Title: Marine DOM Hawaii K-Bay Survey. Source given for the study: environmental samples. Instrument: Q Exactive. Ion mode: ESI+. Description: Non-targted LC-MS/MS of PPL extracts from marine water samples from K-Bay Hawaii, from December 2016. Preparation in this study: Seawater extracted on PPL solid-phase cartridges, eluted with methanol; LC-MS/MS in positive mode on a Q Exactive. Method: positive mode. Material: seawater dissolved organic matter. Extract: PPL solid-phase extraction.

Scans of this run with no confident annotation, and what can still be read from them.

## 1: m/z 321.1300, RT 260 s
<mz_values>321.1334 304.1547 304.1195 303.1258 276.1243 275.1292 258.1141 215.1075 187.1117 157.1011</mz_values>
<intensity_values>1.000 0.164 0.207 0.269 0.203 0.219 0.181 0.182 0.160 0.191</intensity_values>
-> By mass alone: 157.1011 C12H13+. No confident formula. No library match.

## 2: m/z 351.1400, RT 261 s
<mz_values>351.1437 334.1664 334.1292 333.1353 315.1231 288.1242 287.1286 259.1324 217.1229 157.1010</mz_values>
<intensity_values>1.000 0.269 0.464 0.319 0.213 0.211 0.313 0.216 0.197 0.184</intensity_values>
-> By mass alone: 157.1010 C12H13+. No confident formula. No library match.

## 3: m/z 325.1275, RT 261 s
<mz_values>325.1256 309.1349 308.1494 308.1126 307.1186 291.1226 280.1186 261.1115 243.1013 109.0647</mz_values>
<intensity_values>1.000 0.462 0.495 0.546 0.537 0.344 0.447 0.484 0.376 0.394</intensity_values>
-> Reads as calcium adduct ion (CaC13H26O5Na+).

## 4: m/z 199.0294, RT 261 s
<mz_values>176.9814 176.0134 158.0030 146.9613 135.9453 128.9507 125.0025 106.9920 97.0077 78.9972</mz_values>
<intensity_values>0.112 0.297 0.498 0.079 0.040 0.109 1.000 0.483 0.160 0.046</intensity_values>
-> Reads as inorganic or metal-containing ion. This scan alone may not settle the call.

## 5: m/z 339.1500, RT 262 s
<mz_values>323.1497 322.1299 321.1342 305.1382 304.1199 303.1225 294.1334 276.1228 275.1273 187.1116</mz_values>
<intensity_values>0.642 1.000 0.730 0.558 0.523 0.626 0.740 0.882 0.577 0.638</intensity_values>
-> No confident formula. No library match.

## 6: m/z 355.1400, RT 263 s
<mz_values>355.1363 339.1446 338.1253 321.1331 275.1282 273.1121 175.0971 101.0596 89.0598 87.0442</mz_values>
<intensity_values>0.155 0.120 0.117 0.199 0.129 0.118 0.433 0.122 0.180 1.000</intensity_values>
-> Reads as calcium adduct ion (CaC14H28O6Na+).

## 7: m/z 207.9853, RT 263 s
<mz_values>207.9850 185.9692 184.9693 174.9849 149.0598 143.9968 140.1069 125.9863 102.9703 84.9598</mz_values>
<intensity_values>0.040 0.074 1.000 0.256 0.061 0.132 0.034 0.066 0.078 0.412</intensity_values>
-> Reads as inorganic or metal-containing ion.

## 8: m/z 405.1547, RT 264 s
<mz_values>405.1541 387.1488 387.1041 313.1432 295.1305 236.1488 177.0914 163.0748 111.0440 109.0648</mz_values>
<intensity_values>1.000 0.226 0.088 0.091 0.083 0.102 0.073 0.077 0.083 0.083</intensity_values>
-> Best ion formula, uncertain: C21H25O8+. This scan alone may not settle the call.
Peaks:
405.1541 C21H25O8+ precursor
313.1432 C19H21O4+
177.0914 C11H13O2+
163.0748 C10H11O2+
111.0440 C6H7O2+
109.0648 C7H9O+

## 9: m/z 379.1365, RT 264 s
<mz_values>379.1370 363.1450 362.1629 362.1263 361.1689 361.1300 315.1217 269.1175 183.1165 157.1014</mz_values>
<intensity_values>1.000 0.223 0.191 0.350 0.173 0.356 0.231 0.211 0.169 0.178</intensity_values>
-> Best ion formula, uncertain: C19H23O8+. This scan alone may not settle the call.
Peaks:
379.1370 C19H23O8+ precursor
361.1300 C19H21O7+
315.1217 C18H19O5+
269.1175 C17H17O3+
183.1165 C14H15+
157.1014 C12H13+

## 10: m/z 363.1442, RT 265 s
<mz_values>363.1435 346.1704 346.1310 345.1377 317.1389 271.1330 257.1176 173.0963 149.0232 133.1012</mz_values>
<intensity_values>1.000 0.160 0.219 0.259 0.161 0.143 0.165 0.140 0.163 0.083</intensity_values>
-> Ion C19H23O7+, likely [M+H]+ of C19H22O7; structure open.
Peaks:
363.1435 C19H23O7+ precursor
317.1389 C18H21O5+
271.1330 C17H19O3+
257.1176 C16H17O3+
173.0963 C12H13O+
149.0232 C8H5O3+
133.1012 C10H13+

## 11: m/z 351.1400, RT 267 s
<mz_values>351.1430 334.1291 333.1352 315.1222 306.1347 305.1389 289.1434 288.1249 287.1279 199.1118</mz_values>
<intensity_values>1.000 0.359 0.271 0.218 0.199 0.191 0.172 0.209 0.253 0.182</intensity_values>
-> Reads as metal adduct ion.

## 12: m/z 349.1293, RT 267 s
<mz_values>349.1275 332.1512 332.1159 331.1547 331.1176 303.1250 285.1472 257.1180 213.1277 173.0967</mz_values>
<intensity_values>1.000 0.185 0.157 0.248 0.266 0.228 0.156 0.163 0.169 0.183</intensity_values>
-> Best ion formula, uncertain: C18H21O7+. This scan alone may not settle the call.
Peaks:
349.1275 C18H21O7+ precursor
331.1176 C18H19O6+
257.1180 C16H17O3+
213.1277 C15H17O+
173.0967 C12H13O+

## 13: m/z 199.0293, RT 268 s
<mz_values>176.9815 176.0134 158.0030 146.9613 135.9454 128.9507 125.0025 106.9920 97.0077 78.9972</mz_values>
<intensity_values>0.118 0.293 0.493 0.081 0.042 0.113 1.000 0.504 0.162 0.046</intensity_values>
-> Reads as inorganic or metal-containing ion. This scan alone may not settle the call.

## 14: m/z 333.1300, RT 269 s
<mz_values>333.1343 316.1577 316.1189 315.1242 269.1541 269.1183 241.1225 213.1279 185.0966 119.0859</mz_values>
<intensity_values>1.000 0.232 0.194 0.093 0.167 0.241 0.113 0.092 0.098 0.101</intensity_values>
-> By mass alone: 119.0859 C9H11+. No confident formula. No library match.

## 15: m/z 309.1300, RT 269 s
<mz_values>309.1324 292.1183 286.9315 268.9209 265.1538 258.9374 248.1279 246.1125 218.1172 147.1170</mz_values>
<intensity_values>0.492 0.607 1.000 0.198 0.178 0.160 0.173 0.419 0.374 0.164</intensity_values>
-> Best ion formula, uncertain: C16H21O6+. Some main peaks are unassigned, so the spectrum may be mixed.

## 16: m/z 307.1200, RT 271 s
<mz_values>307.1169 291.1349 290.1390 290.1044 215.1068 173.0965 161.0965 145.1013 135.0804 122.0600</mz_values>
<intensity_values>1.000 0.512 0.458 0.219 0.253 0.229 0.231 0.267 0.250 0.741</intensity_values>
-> By mass alone: 145.1013 C11H13+. No confident formula. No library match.

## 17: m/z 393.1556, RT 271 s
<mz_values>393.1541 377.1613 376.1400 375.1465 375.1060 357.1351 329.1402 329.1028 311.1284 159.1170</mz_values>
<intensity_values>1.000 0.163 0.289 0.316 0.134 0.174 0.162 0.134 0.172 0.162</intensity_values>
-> Best ion formula, uncertain: C20H25O8+. This scan alone may not settle the call.
Peaks:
393.1541 C20H25O8+ precursor
357.1351 C20H21O6+
329.1028 C18H17O6+
311.1284 C19H19O4+
159.1170 C12H15+

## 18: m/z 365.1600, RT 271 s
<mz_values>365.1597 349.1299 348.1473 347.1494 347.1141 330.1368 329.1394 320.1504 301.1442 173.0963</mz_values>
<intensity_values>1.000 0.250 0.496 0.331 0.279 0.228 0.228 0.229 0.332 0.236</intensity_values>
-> Ion C19H25O7+, likely [M+H]+ of C19H24O7; structure open.
Peaks:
365.1597 C19H25O7+ precursor
349.1299 C18H21O7+
347.1494 C19H23O6+
329.1394 C19H21O5+
301.1442 C18H21O4+
173.0963 C12H13O+

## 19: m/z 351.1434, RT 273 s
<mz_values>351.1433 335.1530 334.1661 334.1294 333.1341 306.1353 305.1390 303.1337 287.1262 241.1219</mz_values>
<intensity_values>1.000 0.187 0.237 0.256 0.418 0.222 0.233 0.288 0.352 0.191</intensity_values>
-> Ion C18H23O7+, likely [M+H]+ of C18H22O7; structure open.
Peaks:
351.1433 C18H23O7+ precursor
333.1341 C18H21O6+
305.1390 C17H21O5+
241.1219 C16H17O2+

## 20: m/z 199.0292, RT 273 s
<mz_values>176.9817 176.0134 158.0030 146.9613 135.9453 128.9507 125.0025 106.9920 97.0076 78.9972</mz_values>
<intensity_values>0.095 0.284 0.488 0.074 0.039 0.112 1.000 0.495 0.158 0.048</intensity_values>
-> Reads as inorganic or metal-containing ion. This scan alone may not settle the call.

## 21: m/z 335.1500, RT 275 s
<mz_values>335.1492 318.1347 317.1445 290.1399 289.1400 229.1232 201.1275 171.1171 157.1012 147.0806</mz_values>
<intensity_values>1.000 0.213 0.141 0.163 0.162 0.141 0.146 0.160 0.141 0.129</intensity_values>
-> Best ion formula, uncertain: C18H23O6+.
Peaks:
335.1492 C18H23O6+ precursor
229.1232 C15H17O2+
201.1275 C14H17O+
171.1171 C13H15+
157.1012 C12H13+
147.0806 C10H11O+

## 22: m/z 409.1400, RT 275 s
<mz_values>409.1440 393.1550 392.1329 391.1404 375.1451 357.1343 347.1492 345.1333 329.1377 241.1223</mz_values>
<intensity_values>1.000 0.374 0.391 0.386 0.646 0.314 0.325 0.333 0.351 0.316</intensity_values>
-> No confident formula. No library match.

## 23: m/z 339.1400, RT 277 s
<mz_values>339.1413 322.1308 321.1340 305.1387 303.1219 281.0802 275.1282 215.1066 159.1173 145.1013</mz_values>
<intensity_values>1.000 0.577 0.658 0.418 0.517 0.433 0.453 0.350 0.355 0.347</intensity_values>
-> Best ion formula, uncertain: C15H24NaO7+. This spectrum alone may not be enough to confirm it.

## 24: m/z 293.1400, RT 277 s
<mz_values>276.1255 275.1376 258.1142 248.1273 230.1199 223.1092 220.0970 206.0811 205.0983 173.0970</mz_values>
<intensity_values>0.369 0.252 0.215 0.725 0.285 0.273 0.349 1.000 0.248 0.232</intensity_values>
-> Reads as calcium adduct ion (CaC13H23N3O2+).

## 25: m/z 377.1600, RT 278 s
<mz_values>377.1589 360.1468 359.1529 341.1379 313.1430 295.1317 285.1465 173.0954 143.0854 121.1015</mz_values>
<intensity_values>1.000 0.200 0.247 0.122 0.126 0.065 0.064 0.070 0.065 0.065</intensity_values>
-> Best ion formula, uncertain: C20H25O7+.
Peaks:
377.1589 C20H25O7+ precursor
341.1379 C20H21O5+
313.1430 C19H21O4+
295.1317 C19H19O3+
173.0954 C12H13O+
143.0854 C11H11+
121.1015 C9H13+

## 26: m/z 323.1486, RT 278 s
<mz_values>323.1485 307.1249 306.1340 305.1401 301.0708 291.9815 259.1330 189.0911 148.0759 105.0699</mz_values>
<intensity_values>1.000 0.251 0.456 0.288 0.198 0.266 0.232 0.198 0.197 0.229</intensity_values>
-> Ion C17H23O6+, likely [M+H]+ of C17H22O6; structure open.
Possible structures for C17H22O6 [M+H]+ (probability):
Tetraneurin A, C=C1C(=O)OC2C1CCC(COC(C)=O)C1(O)CCC(=O)C21C (10%)
CC(=O)OC1C2CC3(CCC4C(C)C(=O)OC4C3C1C)C(=O)O2 (5%)
other (85%)
Peaks:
323.1485 C17H23O6+ precursor
259.1330 C16H19O3+
189.0911 C12H13O2+
105.0699 C8H9+

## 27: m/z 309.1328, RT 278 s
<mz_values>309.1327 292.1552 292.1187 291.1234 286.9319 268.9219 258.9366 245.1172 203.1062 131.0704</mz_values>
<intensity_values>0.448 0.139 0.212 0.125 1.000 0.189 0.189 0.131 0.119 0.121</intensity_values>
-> Best ion formula, uncertain: C16H21O6+. This scan alone may not settle the call. Some main peaks are unassigned, so the spectrum may be mixed.

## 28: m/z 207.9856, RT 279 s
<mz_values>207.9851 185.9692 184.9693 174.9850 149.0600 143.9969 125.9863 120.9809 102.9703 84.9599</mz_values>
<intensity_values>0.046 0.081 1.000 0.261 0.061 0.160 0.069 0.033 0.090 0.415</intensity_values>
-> Reads as inorganic or metal-containing ion.

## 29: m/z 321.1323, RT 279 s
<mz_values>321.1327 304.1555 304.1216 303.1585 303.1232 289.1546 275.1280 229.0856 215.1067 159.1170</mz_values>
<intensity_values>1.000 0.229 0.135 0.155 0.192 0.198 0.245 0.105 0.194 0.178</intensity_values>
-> Ion C17H21O6+, likely [M+H]+ of C17H20O6; structure open.
Peaks:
321.1327 C17H21O6+ precursor
303.1232 C17H19O5+
275.1280 C16H19O4+
229.0856 C14H13O3+
215.1067 C14H15O2+
159.1170 C12H15+

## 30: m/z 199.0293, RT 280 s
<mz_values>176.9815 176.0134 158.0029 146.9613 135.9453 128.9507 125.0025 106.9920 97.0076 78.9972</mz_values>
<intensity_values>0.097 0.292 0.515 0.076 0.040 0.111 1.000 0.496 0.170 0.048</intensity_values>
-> Reads as inorganic or metal-containing ion. This scan alone may not settle the call.

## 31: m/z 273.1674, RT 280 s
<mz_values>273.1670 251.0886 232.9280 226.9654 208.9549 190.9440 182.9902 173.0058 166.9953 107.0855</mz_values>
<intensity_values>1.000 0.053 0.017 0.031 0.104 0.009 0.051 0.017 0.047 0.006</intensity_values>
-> Composition C12H26NaO5+; not identified further. This ion alone may not settle the call.

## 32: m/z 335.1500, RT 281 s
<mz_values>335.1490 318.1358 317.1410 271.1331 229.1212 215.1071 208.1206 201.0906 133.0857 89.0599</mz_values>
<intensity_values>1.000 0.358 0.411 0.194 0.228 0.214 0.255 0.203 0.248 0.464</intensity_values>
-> Neutral losses: H2O to 317.1410. By mass alone: 89.0599 C4H9O2+. No confident formula. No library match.

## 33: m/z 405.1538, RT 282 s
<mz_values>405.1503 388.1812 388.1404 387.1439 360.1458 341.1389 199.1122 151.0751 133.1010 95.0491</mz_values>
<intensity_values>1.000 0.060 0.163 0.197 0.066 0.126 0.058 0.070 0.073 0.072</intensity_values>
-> Neutral losses: H2O to 387.1439, CH2O2 + H2O to 341.1389. By mass alone: 133.1010 C10H13+. No confident formula. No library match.

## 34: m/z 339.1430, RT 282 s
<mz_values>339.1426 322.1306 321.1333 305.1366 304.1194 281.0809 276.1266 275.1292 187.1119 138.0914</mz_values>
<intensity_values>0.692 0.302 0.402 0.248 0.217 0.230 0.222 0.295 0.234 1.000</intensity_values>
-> Ion C17H23O7+, likely [M+H]+ of C17H22O7; structure open.
Peaks:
339.1426 C17H23O7+ precursor
321.1333 C17H21O6+
275.1292 C16H19O4+
187.1119 C13H15O+
